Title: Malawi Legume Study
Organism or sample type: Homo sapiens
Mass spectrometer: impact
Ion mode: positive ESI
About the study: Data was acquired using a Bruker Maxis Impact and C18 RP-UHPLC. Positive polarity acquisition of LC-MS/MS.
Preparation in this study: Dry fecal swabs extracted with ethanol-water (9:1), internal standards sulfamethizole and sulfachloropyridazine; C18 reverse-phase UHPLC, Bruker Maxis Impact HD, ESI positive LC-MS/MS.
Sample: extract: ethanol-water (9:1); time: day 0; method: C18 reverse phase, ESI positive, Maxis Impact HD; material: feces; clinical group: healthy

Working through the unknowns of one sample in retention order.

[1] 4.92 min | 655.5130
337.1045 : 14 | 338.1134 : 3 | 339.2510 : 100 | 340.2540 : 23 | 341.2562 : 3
Tentative composition C36H72NaO8+.
Annotated peaks: 339.2510 = C18H36NaO4+

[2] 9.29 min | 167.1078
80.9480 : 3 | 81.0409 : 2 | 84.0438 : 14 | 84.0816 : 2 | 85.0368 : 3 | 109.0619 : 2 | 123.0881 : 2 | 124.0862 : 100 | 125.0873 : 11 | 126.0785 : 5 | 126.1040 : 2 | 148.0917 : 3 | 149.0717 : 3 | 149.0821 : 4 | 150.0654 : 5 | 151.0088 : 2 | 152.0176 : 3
No formula scored well. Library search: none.

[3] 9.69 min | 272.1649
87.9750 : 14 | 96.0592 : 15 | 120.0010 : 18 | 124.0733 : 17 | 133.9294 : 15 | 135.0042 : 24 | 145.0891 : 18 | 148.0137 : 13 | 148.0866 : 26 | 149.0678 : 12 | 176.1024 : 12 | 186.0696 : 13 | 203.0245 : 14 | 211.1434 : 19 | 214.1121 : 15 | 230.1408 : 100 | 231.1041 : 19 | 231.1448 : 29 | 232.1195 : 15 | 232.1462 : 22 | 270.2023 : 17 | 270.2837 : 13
No formula scored well. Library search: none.
